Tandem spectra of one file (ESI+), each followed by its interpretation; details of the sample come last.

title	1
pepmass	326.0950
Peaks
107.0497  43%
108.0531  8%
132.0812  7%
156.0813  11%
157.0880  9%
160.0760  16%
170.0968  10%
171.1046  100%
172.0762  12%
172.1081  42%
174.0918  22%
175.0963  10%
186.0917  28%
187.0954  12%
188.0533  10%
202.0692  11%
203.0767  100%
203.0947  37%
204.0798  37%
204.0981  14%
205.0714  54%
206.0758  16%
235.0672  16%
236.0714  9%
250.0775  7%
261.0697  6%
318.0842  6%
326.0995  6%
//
Low-mass fragments fit 156.0813 C11H10N+, 132.0812 C9H10N+, 107.0497 C7H7O+. tR 1814 s.

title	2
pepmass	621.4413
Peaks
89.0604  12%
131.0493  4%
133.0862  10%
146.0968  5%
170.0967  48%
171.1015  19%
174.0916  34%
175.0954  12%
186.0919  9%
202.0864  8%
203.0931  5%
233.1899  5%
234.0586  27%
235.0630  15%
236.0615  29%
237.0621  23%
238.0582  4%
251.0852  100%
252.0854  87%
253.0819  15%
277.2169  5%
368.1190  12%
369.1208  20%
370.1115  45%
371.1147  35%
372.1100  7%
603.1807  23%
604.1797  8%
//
Low-mass fragments fit 146.0968 C10H12N+, 89.0604 C4H9O2+. tR 1814 s.

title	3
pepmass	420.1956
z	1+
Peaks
57.0708  14% = C4H9+
71.0864  12% = C5H11+
72.0452  6% = C3H6NO+
85.0767  35% = C4H9N2+
85.1020  8% = C6H13+
113.0715  33% = C5H9N2O+
131.0496  7% = C9H7O+
146.0968  9% = C10H12N+
149.0237  15% = C8H5O3+
170.0968  98%
171.1042  58%
172.1133  10% = C12H14N+
174.0917  85%
175.0954  8%
184.1125  49% = C13H14N+
185.1174  20%
186.0919  11% = C12H12NO+
198.0922  9%
200.1079  6% = C13H14NO+
202.0684  5%
202.0867  19% = C12H12NO2+
203.0939  5%
234.0587  30% = C12H12NO2S+
256.1807  7%
320.1432  100% = C16H22N3O2S+
321.1462  15%
364.1331  8% = C17H22N3O4S+
376.2607  10%
//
Ion C21H30N3O4S+, likely [M+H]+ of C21H29N3O4S; structure open. Confidence 0.79. tR 1812 s.
Structure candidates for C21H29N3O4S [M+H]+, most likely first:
- CN(C)c1cccc2c(S(=O)(=O)N3CCN(C(=O)OC(C)(C)C)CC3)cccc12 10%
- not listed 90%

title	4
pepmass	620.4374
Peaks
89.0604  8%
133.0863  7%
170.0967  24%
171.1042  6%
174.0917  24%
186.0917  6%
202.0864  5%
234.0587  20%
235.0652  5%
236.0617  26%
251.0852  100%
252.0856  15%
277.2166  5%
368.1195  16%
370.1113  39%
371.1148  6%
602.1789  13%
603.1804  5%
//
Best ion formula, uncertain: C32H62NO10+. Another ion of the same compound would help confirm this. tR 1812 s.

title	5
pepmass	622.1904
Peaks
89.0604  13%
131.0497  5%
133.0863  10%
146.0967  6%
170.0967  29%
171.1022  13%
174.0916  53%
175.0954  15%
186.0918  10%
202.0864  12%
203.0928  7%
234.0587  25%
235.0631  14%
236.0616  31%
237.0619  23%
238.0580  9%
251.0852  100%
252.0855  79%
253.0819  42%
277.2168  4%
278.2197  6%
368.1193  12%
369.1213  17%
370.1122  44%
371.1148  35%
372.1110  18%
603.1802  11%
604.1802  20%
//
Neutral losses: H2O to 604.1802. Low-mass fragments fit 146.0967 C10H12N+, 89.0604 C4H9O2+. Ranked ion formulas (unconfirmed): C28H36N3O9S2+ (score 0.13, explains 97%). tR 1814 s.

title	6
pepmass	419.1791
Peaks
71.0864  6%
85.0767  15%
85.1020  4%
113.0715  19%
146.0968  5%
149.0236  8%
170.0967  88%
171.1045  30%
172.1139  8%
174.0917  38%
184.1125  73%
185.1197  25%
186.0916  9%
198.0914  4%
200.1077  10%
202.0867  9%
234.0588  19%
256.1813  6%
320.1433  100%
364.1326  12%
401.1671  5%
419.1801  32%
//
Low-mass fragments fit 113.0715 C5H9N2O+, 85.0767 C4H9N2+, 71.0864 C5H11+. tR 1814 s.

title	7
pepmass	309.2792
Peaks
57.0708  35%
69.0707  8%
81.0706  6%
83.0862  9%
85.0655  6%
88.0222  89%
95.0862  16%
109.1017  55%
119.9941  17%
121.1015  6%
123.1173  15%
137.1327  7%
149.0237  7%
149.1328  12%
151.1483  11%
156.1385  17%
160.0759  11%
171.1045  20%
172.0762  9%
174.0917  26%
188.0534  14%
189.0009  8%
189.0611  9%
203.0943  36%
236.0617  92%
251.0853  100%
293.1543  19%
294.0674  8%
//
Ion C20H37O2+, likely [M+H]+ of C20H36O2; structure open. Some main peaks are unassigned, so the spectrum may be mixed. tR 1815 s.

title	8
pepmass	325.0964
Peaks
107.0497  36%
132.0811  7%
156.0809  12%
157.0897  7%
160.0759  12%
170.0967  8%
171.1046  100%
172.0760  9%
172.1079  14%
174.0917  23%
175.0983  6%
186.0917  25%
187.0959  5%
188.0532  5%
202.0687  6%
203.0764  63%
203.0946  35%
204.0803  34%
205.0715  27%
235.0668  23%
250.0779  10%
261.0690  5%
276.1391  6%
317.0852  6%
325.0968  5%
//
Low-mass fragments fit 132.0811 C9H10N+, 107.0497 C7H7O+. tR 1814 s.

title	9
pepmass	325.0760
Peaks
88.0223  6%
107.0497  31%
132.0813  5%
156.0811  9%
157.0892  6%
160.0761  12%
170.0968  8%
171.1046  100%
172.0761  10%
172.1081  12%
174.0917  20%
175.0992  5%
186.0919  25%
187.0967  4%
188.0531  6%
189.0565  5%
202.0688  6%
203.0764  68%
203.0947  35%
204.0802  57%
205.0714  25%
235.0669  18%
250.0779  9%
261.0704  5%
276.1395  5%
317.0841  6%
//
Low-mass fragments fit 156.0811 C11H10N+, 107.0497 C7H7O+. tR 1814 s.

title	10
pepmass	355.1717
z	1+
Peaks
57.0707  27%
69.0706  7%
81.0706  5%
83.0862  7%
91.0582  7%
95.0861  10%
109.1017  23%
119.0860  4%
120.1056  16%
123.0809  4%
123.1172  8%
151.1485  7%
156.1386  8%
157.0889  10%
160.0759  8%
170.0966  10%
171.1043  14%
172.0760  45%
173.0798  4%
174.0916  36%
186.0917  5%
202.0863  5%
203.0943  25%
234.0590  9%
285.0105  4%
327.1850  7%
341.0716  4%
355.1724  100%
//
Low-mass fragments fit 151.1485 C11H19+, 123.1172 C9H15+, 123.0809 C8H11O+, 119.0860 C9H11+, 109.1017 C8H13+, 95.0861 C7H11+, 83.0862 C6H11+, 81.0706 C6H9+, 69.0706 C5H9+, 57.0707 C4H9+. Ranked ion formulas (unconfirmed): C13H27N2O9+ (score 0.22, explains 75%). tR 1813 s.

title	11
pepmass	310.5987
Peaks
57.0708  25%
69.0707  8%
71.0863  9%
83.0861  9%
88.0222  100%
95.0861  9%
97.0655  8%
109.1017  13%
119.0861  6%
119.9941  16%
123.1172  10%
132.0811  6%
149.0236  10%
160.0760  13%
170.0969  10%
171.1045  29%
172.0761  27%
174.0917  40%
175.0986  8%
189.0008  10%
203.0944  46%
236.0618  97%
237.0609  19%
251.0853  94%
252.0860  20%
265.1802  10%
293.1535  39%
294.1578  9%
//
Low-mass fragments fit 109.1017 C8H13+, 97.0655 C6H9O+, 95.0861 C7H11+, 83.0861 C6H11+, 71.0863 C5H11+, 69.0707 C5H9+, 57.0708 C4H9+. tR 1812 s.

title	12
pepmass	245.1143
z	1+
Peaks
56.9656  3%
57.0707  20% = C4H9+
59.9911  9% = CH2NS+
69.0707  2% = C5H9+
71.0863  2% = C5H11+
81.0706  2% = C6H9+
83.0863  2% = C6H11+
89.0425  2% = C4H9S+
95.0860  2% = C7H11+
97.1018  2% = C7H13+
109.1014  2% = C8H13+
116.0533  45% = C5H10NS+
128.1441  2% = C8H18N+
132.9891  2% = C3H5N2S2+
167.0557  3%
172.1157  31% = C9H18NS+
173.1191  2%
189.0519  8% = C7H13N2S2+
204.0880  19% = C9H18NS2+
245.1145  100% = C11H21N2S2+ (precursor)
//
Best ion formula, uncertain: C11H21N2S2+. Confidence 0.84. tR 1814 s.

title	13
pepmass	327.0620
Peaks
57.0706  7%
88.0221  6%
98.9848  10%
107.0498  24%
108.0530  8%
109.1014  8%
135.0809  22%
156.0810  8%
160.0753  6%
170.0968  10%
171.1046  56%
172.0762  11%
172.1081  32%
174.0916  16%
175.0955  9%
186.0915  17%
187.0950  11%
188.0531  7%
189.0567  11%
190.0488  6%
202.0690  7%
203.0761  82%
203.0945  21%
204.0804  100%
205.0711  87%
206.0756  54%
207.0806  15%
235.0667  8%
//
Low-mass fragments fit 135.0809 C9H11O+, 109.1014 C8H13+, 107.0498 C7H7O+, 57.0706 C4H9+. tR 1814 s.

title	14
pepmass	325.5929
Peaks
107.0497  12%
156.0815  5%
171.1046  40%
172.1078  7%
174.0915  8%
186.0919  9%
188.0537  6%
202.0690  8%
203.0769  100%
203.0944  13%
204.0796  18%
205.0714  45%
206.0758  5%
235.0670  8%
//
Low-mass fragments fit 107.0497 C7H7O+. tR 1812 s.

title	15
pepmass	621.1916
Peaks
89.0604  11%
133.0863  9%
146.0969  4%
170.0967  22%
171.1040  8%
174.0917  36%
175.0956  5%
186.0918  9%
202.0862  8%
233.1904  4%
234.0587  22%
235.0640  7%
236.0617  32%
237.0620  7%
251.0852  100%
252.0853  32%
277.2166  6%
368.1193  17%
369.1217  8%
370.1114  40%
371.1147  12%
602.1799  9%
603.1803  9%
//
Low-mass fragments fit 89.0604 C4H9O2+. Ranked ion formulas (unconfirmed): C32H33N2O9S+ (score 0.43, explains 90%). tR 1812 s.

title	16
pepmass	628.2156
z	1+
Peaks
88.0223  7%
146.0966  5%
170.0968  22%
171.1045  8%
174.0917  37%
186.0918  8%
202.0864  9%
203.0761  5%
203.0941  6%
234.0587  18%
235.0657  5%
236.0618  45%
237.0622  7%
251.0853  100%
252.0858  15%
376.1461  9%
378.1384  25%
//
Ranked ion formulas (unconfirmed): C31H38N3O7S2+ (score 0.24, explains 97%). tR 1812 s.

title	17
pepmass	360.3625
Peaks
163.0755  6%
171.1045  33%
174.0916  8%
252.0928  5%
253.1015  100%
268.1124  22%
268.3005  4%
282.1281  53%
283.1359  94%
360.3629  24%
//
Best ion formula, uncertain: C25H46N+. This spectrum alone may not be enough to confirm it. Some main peaks are unassigned, so the spectrum may be mixed. tR 1813 s.

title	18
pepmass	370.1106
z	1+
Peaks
123.0808  5% = C8H11O+
132.0811  11% = C9H10N+
160.0760  26% = C10H10NO+
170.0971  5%
171.1046  40%
174.0917  60%
175.0988  12%
186.0915  5% = C12H12NO+
188.0708  7% = C11H10NO2+
203.0945  100% = C12H13NO2+•
204.0979  9%
268.2640  7%
291.1259  7%
324.3264  14%
325.3297  4%
355.0882  17% = C19H17NO4S+•
370.1112  64% = C20H20NO4S+ (precursor)
//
Best ion formula, uncertain: C20H20NO4S+. Confidence 0.56. tR 1815 s.

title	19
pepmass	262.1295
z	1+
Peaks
57.0707  35% = C4H9+
59.9911  16% = CH2NS+
116.0533  90% = C5H10NS+
171.0143  9%
172.1158  100% = C9H18NS+
173.1193  8%
201.0611  10%
262.1293  6% = C12H24NOS2+ (precursor)
//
Ion C12H24NOS2+, likely [M+H]+ of C12H23NOS2; structure open. Confidence 0.83. tR 1812 s.
Structure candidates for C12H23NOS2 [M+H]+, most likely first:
- CCCCN(CCCC)C(=S)SCC(C)=O (in silico) 15%
- CCCCN(CCCC)C(=S)SCC1CO1 (in silico) 3%
- not listed 82%

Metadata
Source given for the study: environmental samples
Study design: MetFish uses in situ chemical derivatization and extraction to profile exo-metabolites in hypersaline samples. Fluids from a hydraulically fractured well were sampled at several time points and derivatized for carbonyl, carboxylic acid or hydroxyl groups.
Material: fracking fluid
Method: amino acid targeted analysis
Study: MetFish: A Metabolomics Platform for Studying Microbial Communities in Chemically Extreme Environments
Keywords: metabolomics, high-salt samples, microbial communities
